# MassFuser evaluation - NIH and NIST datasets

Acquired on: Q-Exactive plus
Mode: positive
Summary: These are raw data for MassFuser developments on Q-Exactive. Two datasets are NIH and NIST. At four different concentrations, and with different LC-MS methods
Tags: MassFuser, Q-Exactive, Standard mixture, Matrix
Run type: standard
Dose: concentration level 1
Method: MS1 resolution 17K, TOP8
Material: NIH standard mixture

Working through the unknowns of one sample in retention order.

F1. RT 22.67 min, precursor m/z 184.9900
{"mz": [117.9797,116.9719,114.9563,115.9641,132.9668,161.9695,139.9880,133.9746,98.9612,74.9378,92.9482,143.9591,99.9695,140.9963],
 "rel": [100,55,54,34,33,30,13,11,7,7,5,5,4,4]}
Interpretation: Likely inorganic or metal-containing ion.

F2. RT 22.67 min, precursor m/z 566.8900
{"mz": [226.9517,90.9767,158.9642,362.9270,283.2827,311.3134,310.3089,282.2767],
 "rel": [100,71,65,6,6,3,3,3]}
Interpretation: Likely inorganic or metal-containing ion.

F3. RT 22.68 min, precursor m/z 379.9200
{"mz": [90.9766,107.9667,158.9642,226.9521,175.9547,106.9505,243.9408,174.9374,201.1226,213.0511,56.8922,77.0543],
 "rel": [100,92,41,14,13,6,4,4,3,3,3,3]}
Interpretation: Likely inorganic or metal-containing ion.

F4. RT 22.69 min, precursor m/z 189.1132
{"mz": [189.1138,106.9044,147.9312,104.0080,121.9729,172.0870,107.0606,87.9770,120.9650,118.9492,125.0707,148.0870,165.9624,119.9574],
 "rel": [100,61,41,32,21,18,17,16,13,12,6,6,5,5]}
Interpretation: Ion formula probably C10H13N4+. The call may need more than this one scan. Some main peaks are unassigned, so the spectrum may be mixed.

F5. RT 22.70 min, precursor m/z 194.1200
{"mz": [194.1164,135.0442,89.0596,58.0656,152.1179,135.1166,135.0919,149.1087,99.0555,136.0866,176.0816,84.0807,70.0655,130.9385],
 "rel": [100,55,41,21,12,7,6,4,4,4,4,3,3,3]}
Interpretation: Likely formula C11H15NO2 ([M+H]+, ion C11H16NO2+).
Annotated peaks: 58.0656 = C3H8N+ | 70.0655 = C4H8N+ | 84.0807 = C5H10N+ | 135.0442 = C8H7O2+ (C3H9N lost) | 135.1166 = C10H15+ (CHNO2 lost) | 194.1164 = C11H16NO2+ (precursor)

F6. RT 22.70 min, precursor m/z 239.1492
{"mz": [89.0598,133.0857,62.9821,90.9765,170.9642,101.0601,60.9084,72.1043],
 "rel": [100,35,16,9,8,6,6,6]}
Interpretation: Tentatively pentaethylene glycol, OCCOCCOCCOCCOCCO or a related isomer (C10H22O6, [M+H]+).
Ranked candidates for C10H22O6 [M+H]+: pentaethylene glycol, OCCOCCOCCOCCOCCO (50%) | not listed (50%)
Annotated peaks: 89.0598 = C4H9O2+ | 101.0601 = C5H9O2+ | 133.0857 = C6H13O3+

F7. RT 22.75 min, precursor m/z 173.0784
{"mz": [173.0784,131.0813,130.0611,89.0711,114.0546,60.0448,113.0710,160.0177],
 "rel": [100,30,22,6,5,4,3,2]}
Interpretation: Fragments with one fitting formula: 131.0813 C5H11N2O2+, 114.0546 C5H8NO2+, 113.0710 C5H9N2O+. No confident formula. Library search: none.

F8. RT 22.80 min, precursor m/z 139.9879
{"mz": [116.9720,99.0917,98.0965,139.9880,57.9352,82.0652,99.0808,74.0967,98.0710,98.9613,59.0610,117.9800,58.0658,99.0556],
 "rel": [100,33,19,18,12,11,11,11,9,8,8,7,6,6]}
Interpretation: Reads as nickel adduct ion (NiC4H6N2+).

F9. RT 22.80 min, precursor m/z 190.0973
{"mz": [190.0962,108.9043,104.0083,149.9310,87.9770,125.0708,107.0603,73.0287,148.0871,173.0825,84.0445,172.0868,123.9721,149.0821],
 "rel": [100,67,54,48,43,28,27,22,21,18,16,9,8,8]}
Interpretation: Ion formula probably C10H12N3O+. This ion alone may not settle the call.

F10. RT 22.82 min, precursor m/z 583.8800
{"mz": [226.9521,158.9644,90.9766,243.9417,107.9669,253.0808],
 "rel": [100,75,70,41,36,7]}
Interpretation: Likely inorganic or metal-containing ion.

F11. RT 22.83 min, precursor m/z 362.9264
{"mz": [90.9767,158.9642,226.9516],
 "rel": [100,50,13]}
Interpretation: Reads as salt cluster ion (C5H5O10Na6+).

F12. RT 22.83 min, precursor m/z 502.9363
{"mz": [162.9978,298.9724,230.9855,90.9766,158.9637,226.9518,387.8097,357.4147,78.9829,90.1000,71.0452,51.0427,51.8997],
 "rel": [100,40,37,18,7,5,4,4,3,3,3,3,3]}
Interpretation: Likely inorganic or metal-containing ion.

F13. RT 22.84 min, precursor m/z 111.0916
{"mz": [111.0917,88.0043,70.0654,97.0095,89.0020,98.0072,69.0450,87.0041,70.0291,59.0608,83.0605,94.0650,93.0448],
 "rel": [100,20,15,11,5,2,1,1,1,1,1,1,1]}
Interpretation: Composition C6H11N2+; not identified further.

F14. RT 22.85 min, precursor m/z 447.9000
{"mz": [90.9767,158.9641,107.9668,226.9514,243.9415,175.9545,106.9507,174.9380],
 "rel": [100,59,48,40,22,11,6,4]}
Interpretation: Likely inorganic or metal-containing ion.

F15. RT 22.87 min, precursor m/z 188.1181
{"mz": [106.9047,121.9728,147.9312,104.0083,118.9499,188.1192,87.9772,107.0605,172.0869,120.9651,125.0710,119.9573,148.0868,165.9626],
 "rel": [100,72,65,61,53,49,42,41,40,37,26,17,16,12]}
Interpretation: Fragments with one fitting formula: 172.0869 C10H10N3+, 148.0868 C8H10N3+, 107.0605 C6H7N2+. No confident formula. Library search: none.

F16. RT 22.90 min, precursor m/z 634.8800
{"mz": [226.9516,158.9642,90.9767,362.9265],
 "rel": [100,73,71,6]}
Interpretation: Likely inorganic or metal-containing ion.

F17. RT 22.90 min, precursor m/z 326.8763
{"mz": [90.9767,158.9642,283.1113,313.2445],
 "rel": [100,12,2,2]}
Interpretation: Likely inorganic or metal-containing ion.

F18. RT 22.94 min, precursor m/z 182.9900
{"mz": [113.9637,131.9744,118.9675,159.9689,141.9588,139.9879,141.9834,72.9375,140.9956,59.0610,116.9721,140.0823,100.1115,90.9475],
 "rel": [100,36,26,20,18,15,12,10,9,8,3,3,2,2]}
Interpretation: Likely inorganic or metal-containing ion. This scan alone may not settle the call.

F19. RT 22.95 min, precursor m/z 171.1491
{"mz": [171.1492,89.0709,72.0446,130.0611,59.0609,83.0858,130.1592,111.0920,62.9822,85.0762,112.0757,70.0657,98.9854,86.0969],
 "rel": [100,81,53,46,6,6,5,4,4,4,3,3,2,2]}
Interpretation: [M+H]+ of C9H18N2O; best candidate, uncertain: 3-Cyclohexyl-1,1-dimethylurea, CN(C)C(=O)NC1CCCCC1.
Ranked candidates for C9H18N2O [M+H]+: 3-Cyclohexyl-1,1-dimethylurea, CN(C)C(=O)NC1CCCCC1 (52%) | not listed (48%)
Annotated peaks: 59.0609 = C2H7N2+ | 72.0446 = C3H6NO+ (C6H13N lost) | 83.0858 = C6H11+ (C3H8N2O lost) | 85.0762 = C4H9N2+ (C5H10O lost) | 89.0709 = C3H9N2O+ (C6H10 lost) | 111.0920 = C6H11N2+ (C3H8O lost) | 171.1492 = C9H19N2O+ (precursor)

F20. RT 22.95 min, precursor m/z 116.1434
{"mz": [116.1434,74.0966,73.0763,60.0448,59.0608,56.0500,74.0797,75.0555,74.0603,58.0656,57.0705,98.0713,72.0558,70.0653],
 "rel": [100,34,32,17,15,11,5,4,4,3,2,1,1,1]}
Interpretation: Likely formula C7H17N ([M+H]+, ion C7H18N+).

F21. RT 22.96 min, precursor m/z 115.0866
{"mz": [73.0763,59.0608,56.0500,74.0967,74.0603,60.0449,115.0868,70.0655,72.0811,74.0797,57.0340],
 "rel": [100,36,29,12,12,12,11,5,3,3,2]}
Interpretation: Likely formula C5H10N2O ([M+H]+, ion C5H11N2O+).
Ranked candidates for C5H10N2O [M+H]+: N-(1-aminopropylidene)acetamide, CCC(N)=NC(C)=O (12%) | N-ethanimidoyl-N-methylacetamide, CC(=N)N(C)C(C)=O (5%) | not listed (83%)
Annotated peaks: 56.0500 = C3H6N+ (C2H5NO lost) | 59.0608 = C2H7N2+ (C3H4O lost) | 60.0449 = C2H6NO+ (C3H5N lost) | 70.0655 = C4H8N+ (CH3NO lost) | 73.0763 = C3H9N2+ (C2H2O lost) | 74.0603 = C3H8NO+ (C2H3N lost) | 115.0868 = C5H11N2O+ (precursor)

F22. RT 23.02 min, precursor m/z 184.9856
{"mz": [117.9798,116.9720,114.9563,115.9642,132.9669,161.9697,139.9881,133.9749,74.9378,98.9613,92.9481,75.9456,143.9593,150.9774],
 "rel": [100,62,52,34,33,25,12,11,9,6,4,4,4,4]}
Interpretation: Likely inorganic or metal-containing ion.
